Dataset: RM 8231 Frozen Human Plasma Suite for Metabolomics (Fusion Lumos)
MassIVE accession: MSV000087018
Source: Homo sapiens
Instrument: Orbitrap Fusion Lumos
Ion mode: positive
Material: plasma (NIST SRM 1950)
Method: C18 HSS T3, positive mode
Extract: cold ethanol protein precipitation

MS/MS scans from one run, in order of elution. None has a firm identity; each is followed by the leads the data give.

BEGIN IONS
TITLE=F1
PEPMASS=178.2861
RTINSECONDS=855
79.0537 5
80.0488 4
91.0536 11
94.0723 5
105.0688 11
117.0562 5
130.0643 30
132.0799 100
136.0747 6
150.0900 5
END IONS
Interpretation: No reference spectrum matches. Formula: undetermined.

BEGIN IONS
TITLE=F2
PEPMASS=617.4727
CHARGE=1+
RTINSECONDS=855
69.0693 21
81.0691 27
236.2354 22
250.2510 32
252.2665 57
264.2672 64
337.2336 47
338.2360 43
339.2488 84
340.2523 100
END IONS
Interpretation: Composition C36H66NaO6+; not identified further. Another ion of the same compound would help confirm this. Much of the strong signal is not assigned to this ion.

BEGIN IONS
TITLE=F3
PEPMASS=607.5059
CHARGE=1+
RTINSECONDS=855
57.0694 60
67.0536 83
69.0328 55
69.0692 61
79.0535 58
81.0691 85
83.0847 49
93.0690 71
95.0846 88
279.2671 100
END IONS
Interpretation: Best ion formula, uncertain: C41H67O3+.
Peak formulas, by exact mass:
  279.2671: C19H35O+
  95.0846: C7H11+
  93.0690: C7H9+
  83.0847: C6H11+
  81.0691: C6H9+
  79.0535: C6H7+
  69.0692: C5H9+
  69.0328: C4H5O+
  67.0536: C5H7+
  57.0694: C4H9+

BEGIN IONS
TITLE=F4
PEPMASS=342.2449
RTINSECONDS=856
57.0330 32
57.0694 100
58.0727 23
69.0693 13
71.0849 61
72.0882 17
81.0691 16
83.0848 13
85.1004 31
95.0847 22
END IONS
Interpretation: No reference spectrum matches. Candidate ion formulas, none certain: C19H36NO2S+ (score 0.75, explains 69%). Top candidate: [M+H]+ of C19H35NO2S. Assuming C19H36NO2S+: assigned ions: 95.0847 C7H11+, 85.1004 C6H13+, 83.0848 C6H11+, 81.0691 C6H9+, 71.0849 C5H11+, 69.0693 C5H9+, 57.0694 C4H9+, 57.0330 C3H5O+.

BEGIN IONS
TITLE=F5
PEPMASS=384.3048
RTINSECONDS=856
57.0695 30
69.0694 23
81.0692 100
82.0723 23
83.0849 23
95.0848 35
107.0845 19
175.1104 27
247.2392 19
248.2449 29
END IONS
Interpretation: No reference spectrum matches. Formula: undetermined. Fragments with one fitting formula: 107.0845 C8H11+, 95.0848 C7H11+, 83.0849 C6H11+, 81.0692 C6H9+, 69.0694 C5H9+, 57.0695 C4H9+.

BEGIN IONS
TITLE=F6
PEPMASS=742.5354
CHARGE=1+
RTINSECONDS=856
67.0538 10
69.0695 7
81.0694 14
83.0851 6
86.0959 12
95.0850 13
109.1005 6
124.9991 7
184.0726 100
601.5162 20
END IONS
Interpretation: Composition C41H77NO8P+; not identified further. A better scan would help confirm this.
Peak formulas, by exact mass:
  601.5162: C39H69O4+
  184.0726: C5H15NO4P+
  124.9991: C2H6O4P+
  109.1005: C8H13+
  95.0850: C7H11+
  86.0959: C5H12N+
  83.0851: C6H11+
  81.0694: C6H9+
  69.0695: C5H9+
  67.0538: C5H7+

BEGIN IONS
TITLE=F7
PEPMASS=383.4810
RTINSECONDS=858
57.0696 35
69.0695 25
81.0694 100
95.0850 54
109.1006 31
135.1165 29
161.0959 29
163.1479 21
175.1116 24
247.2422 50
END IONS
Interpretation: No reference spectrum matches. Formula: undetermined. Fragments with one fitting formula: 109.1006 C8H13+, 95.0850 C7H11+, 81.0694 C6H9+, 69.0695 C5H9+, 57.0696 C4H9+.

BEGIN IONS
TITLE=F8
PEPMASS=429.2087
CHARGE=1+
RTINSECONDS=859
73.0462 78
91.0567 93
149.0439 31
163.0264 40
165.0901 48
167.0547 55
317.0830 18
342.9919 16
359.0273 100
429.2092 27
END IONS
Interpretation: Likely siloxane background ion.

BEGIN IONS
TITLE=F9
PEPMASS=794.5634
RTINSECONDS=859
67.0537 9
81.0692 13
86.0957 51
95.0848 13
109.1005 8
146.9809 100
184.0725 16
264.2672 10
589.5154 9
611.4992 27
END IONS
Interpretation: C43H82NNaO8P+; most likely C43H82NO8P as [M+Na]+. No structure assigned.
Peak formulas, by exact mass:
  611.4992: C40H67O4+
  589.5154: C38H69O4+
  264.2672: C18H34N+
  146.9809: C2H5NaO4P+
  109.1005: C8H13+
  95.0848: C7H11+
  86.0957: C5H12N+
  81.0692: C6H9+
  67.0537: C5H7+

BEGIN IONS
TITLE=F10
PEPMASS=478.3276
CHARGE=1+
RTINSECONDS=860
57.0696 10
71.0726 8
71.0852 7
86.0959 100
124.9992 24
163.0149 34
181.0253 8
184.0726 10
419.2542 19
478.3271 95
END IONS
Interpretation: A weak lead: LPC 16:0, C24H50NO7P, [M+H-H2O]+.
Peak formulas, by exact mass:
  478.3271: C24H49NO6P+ (precursor)
  419.2542: C21H40O6P+ loss of C3H9N
  184.0726: C5H15NO4P+
  181.0253: C5H10O5P+
  163.0149: C5H8O4P+
  124.9992: C2H6O4P+
  86.0959: C5H12N+
  71.0852: C5H11+
  57.0696: C4H9+

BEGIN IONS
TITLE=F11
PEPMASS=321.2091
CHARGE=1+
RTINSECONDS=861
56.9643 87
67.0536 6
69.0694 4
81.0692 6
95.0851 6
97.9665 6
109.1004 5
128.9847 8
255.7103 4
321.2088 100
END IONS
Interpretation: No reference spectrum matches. Formula: undetermined. Fragments with one fitting formula: 109.1004 C8H13+, 95.0851 C7H11+, 81.0692 C6H9+, 69.0694 C5H9+, 67.0536 C5H7+.

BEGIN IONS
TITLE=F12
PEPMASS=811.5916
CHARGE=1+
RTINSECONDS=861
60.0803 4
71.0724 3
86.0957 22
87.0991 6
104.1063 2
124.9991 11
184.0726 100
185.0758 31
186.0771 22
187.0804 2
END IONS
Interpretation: Best ion formula, uncertain: C43H85N2NaO8P+. Another ion of the same compound would help confirm this.
Peak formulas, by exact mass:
  86.0957: C5H12N+
  60.0803: C3H10N+

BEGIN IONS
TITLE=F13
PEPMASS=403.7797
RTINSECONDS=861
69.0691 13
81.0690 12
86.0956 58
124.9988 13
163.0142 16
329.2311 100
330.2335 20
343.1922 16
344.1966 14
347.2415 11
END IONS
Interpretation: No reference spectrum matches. Formula: undetermined. Fragments with one fitting formula: 86.0956 C5H12N+, 81.0690 C6H9+, 69.0691 C5H9+.

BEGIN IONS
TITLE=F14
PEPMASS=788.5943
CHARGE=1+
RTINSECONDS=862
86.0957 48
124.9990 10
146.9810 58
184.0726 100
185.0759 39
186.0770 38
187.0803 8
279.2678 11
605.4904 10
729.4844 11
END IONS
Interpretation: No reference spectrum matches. Formula: undetermined. Fragments with one fitting formula: 86.0957 C5H12N+.

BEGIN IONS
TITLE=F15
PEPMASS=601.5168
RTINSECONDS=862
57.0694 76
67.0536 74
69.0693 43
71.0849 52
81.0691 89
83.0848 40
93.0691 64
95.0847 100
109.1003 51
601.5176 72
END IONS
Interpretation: C39H69O4+; most likely C39H70O5 as [M+H-H2O]+. No structure assigned.
Peak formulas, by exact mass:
  601.5176: C39H69O4+ (precursor)
  109.1003: C8H13+
  95.0847: C7H11+
  93.0691: C7H9+
  83.0848: C6H11+
  81.0691: C6H9+
  71.0849: C5H11+
  69.0693: C5H9+
  67.0536: C5H7+
  57.0694: C4H9+
